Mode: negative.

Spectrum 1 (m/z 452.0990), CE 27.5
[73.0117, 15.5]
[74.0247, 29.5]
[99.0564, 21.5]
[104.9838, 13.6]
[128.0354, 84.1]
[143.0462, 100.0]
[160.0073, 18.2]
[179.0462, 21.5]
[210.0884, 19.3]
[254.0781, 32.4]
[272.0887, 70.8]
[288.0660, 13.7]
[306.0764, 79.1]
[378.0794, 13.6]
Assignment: By mass alone: 143.0462 C5H7N2O3-, 128.0354 C5H6NO3-, 99.0564 C4H7N2O-, 74.0247 C2H4NO2-. Possible markers: 74.0247 (glycinate). No confident formula. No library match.

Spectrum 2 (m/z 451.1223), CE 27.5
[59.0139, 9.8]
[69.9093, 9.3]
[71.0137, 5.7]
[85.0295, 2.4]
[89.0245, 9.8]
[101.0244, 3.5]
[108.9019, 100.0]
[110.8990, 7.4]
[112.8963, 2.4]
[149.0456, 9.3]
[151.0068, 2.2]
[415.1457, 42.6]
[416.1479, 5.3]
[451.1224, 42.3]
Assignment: Losses from the precursor: HCl to 415.1457. By mass alone: 149.0456 C5H9O5-, 89.0245 C3H5O3-, 71.0137 C3H3O2-, 59.0139 C2H3O2-. No confident formula. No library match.

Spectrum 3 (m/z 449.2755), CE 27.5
[59.0138, 100.0] [C2H3O2-]
[61.9883, 3.6]
[71.0140, 4.4] [C3H3O2-]
[78.9591, 6.3]
[85.0298, 2.4]
[89.0244, 2.4]
[101.0247, 2.7]
[113.0246, 5.3] [C5H5O3-]
[152.9959, 3.5]
[227.2016, 88.5] [C14H27O2-]
[228.2049, 5.2]
[241.2180, 2.9]
[269.2112, 2.5]
Assignment: Best ion formula, uncertain: C22H41O9-. Confidence 0.79.

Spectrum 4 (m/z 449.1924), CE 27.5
[57.0345, 22.1] [C3H5O-]
[59.0138, 29.1] [C2H3O2-]
[71.0139, 5.7] [C3H3O2-]
[97.0169, 5.9]
[99.0452, 20.4] [C5H7O2-]
[101.0244, 7.0] [C4H5O3-]
[124.0768, 30.9] [C7H10NO-]
[125.0245, 7.0] [C6H5O3-]
[162.0562, 7.8] [C9H8NO2-]
[178.0511, 8.1] [C9H8NO3-]
[243.1498, 4.7] [C15H19N2O-]
[287.1401, 100.0] [C16H19N2O3-]
[288.1434, 10.5]
[329.1506, 15.4] [C18H21N2O4-]
Assignment: Likely formula C22H30N2O8 ([M-H]-, ion C22H29N2O8-). Confidence 0.86.

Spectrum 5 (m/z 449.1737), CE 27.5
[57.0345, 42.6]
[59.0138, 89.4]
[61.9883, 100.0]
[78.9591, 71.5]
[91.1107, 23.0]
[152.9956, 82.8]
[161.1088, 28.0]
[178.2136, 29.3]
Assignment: By mass alone: 161.1088 C10H13N2-, 59.0138 C2H3O2-, 57.0345 C3H5O-. No confident formula. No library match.

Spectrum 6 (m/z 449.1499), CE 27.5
[61.9882, 1.6]
[62.9641, 27.2]
[78.9590, 63.3] [O3P-]
[80.9747, 34.4] [H2O3P-]
[149.0009, 16.2] [C4H6O4P-]
[179.0117, 1.9]
[205.1596, 8.8] [C14H21O-]
[242.9825, 4.5] [C5H9O7P2-]
[285.1258, 2.0]
[355.1679, 19.9] [C18H28O5P- (loss of CH3O3P)]
[356.1709, 2.3]
[385.1786, 23.6]
[386.1815, 2.8]
[449.1497, 100.0] [C19H31O8P2- (precursor)]
Assignment: Likely formula C19H32O8P2 ([M-H]-, ion C19H31O8P2-). Confidence 0.72.

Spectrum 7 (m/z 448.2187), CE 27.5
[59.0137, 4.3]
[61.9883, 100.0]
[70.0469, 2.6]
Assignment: Tentative formulas, best first: C20H34NO10- 0.79. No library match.

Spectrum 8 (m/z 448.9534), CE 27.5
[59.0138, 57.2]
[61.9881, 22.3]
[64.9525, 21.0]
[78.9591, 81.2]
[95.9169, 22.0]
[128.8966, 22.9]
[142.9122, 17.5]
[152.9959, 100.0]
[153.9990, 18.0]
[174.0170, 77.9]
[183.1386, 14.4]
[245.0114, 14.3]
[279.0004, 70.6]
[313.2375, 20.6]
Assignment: By mass alone: 59.0138 C2H3O2-. No confident formula. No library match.

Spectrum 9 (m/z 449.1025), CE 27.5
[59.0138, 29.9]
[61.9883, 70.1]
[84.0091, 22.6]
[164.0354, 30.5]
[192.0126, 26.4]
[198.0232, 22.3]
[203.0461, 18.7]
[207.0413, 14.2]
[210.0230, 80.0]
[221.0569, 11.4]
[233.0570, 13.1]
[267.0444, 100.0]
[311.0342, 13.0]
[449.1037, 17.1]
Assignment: Tentative formulas, best first: C20H21N2O8S- 0.77. Assuming C20H21N2O8S-: fragments: 311.0342 C12H11N2O6S-, 267.0444 C11H11N2O4S-, 233.0570 C11H9N2O4-, 221.0569 C10H9N2O4-, 210.0230 C9H8NO3S-, 207.0413 C9H7N2O4-, 203.0461 C10H7N2O3-, 198.0232 C8H8NO3S-, 192.0126 C9H6NO2S-, 164.0354 C8H6NO3-, 84.0091 C3H2NO2-, 59.0138 C2H3O2-. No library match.

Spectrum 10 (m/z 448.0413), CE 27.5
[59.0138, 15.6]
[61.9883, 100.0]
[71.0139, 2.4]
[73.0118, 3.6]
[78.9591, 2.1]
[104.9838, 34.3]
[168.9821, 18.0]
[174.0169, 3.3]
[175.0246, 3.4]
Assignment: By mass alone: 59.0138 C2H3O2-. Tentative formulas, best first: C16H19ClN3O6S2- 0.16. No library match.

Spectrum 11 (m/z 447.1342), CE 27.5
[62.9641, 1.3]
[78.9591, 40.5] [O3P-]
[96.9696, 2.1] [H2O4P-]
[149.0009, 19.1] [C4H6O4P-]
[158.9251, 2.1]
[179.0116, 2.8] [C5H8O5P-]
[205.1597, 1.7] [C14H21O-]
[431.0997, 1.9]
[447.1342, 100.0] [C19H29O8P2- (precursor)]
Assignment: Best ion formula, uncertain: C19H29O8P2-. Confidence 0.57.
Structure candidates for C19H30O8P2 [M-H]-, most likely first: 0.47 CC(C)(C)c1ccc(OP2(=O)OCC3(COP(=O)(O)OC3)CO2)c(C(C)(C)C)c1; 0.53 none of these

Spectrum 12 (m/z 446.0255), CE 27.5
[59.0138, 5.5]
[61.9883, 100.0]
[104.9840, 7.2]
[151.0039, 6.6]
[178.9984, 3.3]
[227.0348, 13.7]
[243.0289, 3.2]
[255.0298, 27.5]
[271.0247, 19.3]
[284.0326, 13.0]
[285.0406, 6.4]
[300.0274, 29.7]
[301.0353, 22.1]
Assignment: By mass alone: 59.0138 C2H3O2-. Tentative formulas, best first: C16H17ClN3O6S2- 0.10. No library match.

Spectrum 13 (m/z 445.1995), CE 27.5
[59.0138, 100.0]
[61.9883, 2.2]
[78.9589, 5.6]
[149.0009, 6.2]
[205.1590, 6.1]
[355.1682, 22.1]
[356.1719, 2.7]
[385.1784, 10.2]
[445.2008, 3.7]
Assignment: Losses from the precursor: C2H4O2 to 385.1784. By mass alone: 59.0138 C2H3O2-. No confident formula. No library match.

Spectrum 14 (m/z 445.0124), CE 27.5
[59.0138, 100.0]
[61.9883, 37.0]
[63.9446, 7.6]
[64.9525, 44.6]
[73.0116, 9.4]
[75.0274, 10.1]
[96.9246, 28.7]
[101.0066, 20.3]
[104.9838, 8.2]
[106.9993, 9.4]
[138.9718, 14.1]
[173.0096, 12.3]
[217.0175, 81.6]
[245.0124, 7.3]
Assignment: By mass alone: 173.0096 C6H5O6-, 59.0138 C2H3O2-. No confident formula. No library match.

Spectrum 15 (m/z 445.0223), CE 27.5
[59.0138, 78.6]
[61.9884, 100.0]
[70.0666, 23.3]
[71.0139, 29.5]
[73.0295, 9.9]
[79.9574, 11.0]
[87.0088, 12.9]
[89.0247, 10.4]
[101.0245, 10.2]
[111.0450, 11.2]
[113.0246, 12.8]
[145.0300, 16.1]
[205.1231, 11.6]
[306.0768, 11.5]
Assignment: By mass alone: 113.0246 C5H5O3-, 111.0450 C6H7O2-, 101.0245 C4H5O3-, 89.0247 C3H5O3-, 87.0088 C3H3O3-, 73.0295 C3H5O2-, 71.0139 C3H3O2-, 70.0666 C4H8N-, 59.0138 C2H3O2-. No confident formula. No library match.

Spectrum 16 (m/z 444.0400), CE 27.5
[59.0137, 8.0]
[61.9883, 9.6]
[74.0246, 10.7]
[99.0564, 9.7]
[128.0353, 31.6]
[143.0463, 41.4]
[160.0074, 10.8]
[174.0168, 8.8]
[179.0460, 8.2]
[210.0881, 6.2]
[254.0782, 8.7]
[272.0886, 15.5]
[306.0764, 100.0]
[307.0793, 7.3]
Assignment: By mass alone: 143.0463 C5H7N2O3-, 128.0353 C5H6NO3-, 99.0564 C4H7N2O-, 74.0246 C2H4NO2-, 59.0137 C2H3O2-. No confident formula. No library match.

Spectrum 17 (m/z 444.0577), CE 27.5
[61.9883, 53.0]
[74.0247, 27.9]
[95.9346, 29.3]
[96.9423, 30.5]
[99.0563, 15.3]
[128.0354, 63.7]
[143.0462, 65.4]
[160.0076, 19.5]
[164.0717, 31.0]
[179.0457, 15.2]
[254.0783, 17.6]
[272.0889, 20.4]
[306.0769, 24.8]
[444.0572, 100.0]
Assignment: By mass alone: 143.0462 C5H7N2O3-, 128.0354 C5H6NO3-, 99.0563 C4H7N2O-, 74.0247 C2H4NO2-. Possible markers: 74.0247 (glycinate). No confident formula. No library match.

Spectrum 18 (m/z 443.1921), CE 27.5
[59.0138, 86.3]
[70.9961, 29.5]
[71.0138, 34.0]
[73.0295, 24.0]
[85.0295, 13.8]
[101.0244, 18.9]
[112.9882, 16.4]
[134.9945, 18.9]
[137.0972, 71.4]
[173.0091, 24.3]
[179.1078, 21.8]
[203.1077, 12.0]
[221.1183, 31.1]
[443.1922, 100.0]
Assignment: Tentative formulas, best first: C21H31O10- 0.84. If right, neutral C21H32O10, [M-H]-. Assuming C21H31O10-: main product ions: 221.1183 C13H17O3-, 203.1077 C13H15O2-, 179.1078 C11H15O2-, 173.0091 C6H5O6-, 137.0972 C9H13O-, 134.9945 C3H3O6-, 112.9882 C4HO4-, 101.0244 C4H5O3-, 85.0295 C4H5O2-, 73.0295 C3H5O2-, 71.0138 C3H3O2-, 59.0138 C2H3O2-. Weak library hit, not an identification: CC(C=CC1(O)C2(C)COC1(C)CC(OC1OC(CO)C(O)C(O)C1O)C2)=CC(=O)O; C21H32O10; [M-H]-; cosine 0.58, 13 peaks. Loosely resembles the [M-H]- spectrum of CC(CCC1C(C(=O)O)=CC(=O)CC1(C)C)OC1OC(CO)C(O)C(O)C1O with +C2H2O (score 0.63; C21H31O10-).

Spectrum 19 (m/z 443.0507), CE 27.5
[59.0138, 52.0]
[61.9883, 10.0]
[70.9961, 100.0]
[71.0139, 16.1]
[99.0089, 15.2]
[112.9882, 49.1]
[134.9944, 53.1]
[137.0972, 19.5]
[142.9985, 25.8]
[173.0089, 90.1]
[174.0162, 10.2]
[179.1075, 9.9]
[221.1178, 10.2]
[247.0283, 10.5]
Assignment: By mass alone: 142.9985 C5H3O5-, 137.0972 C9H13O-, 99.0089 C4H3O3-, 71.0139 C3H3O2-, 59.0138 C2H3O2-. No confident formula. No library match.

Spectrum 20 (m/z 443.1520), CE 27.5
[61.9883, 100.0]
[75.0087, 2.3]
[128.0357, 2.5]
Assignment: Tentative formulas, best first: C15H27N2O13- 0.76. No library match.

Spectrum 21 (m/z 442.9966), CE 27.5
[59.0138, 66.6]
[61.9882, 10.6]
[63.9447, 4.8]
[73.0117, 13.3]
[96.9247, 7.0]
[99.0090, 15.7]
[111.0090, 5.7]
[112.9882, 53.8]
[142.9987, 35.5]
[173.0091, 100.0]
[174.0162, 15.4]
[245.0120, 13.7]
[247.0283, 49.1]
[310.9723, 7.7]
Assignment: By mass alone: 142.9987 C5H3O5-, 111.0090 C5H3O3-, 99.0090 C4H3O3-, 59.0138 C2H3O2-. No confident formula. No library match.

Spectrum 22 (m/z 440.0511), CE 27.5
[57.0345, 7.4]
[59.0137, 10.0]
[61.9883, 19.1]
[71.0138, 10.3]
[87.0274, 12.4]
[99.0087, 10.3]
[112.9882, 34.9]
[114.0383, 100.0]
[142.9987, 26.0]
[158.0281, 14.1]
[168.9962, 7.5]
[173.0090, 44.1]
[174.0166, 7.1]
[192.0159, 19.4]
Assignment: By mass alone: 142.9987 C5H3O5-, 99.0087 C4H3O3-, 71.0138 C3H3O2-, 59.0137 C2H3O2-, 57.0345 C3H5O-. No confident formula. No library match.

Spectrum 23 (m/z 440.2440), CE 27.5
[68.9982, 22.0] [C3HO2-]
[71.0138, 2.3] [C3H3O2-]
[83.0013, 3.5] [C3HNO2-•]
[96.9931, 12.9] [C4HO3-]
[99.0088, 4.5] [C4H3O3-]
[109.0168, 12.8] [C5H3NO2-•]
[173.0322, 1.4]
[190.0511, 1.9] [C10H8NO3-]
[250.0721, 8.0] [C12H12NO5-]
[352.2277, 5.9] [C23H30NO2- (loss of C3H4O3)]
[362.2134, 1.9] [C24H28NO2- (loss of C2H6O3)]
[380.2232, 11.6] [C24H30NO3- (loss of C2H4O2)]
[381.2253, 1.6]
[440.2444, 100.0] [C26H34NO5- (precursor)]
Assignment: Best ion formula, uncertain: C26H34NO5-. Confidence 0.78.

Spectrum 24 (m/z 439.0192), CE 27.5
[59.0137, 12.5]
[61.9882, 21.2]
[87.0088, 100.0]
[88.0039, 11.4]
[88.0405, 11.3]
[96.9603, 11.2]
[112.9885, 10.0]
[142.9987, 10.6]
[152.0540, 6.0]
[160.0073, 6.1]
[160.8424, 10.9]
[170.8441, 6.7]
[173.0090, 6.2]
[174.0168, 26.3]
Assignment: By mass alone: 142.9987 C5H3O5-, 88.0405 C3H6NO2-, 87.0088 C3H3O3-, 59.0137 C2H3O2-. No confident formula. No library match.

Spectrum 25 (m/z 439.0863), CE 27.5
[78.9591, 53.2] [O3P-]
[96.9696, 100.0] [H2O4P-]
Assignment: Best ion formula, uncertain: C12H24O15P-. Confidence 0.67.

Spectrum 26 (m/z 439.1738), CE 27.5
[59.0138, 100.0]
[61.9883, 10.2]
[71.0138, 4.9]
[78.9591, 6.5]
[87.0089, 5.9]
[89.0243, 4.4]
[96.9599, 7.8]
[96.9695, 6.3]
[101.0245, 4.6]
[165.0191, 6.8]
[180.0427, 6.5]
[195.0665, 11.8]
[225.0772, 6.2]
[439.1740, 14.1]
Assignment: By mass alone: 165.0191 C8H5O4-, 87.0089 C3H3O3-, 59.0138 C2H3O2-. No confident formula. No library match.

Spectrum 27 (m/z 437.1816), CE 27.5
[57.0344, 2.3]
[59.0138, 100.0] [C2H3O2-]
[61.9882, 3.1]
[79.9574, 2.7]
[80.9652, 3.8]
[99.0452, 63.0] [C5H7O2-]
[100.0487, 2.1]
[105.0710, 2.0]
[152.0547, 2.1]
[161.0970, 4.0] [C11H13O-]
[185.0974, 2.4]
[203.1079, 16.5] [C13H15O2-]
[204.1113, 3.0]
[247.0978, 19.4] [C14H15O4-]
Assignment: Best ion formula, uncertain: C22H29O9-. Confidence 0.86.

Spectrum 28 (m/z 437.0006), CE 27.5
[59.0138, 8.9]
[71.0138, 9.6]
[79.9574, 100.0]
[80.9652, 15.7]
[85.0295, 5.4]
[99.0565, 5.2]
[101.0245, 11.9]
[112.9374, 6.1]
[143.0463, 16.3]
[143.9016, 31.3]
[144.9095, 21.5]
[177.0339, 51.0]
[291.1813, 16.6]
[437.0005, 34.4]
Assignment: By mass alone: 143.0463 C5H7N2O3-, 101.0245 C4H5O3-, 99.0565 C4H7N2O-, 85.0295 C4H5O2-, 71.0138 C3H3O2-, 59.0138 C2H3O2-. No confident formula. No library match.

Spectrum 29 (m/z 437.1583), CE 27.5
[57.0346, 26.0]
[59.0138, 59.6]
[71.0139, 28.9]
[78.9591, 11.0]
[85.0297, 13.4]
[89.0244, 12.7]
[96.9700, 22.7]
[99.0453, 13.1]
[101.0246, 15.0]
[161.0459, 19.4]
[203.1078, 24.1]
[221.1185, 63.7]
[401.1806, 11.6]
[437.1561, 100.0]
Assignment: Tentative formulas, best first: C18H30O10P- 0.87; C19H30ClO9- 0.09. Assuming C18H30O10P-: main product ions: 221.1185 C13H17O3-, 203.1078 C13H15O2-, 161.0459 C6H9O5-, 101.0246 C4H5O3-, 99.0453 C5H7O2-, 96.9700 H2O4P-, 89.0244 C3H5O3-, 85.0297 C4H5O2-, 78.9591 O3P-, 71.0139 C3H3O2-, 59.0138 C2H3O2-, 57.0346 C3H5O-. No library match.

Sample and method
Source given for the study: Allium macrostemon
Acquired on: Q Exactive
Study: Reference metabolome of Allium macrostemon, several tissues, redundant spectra removed
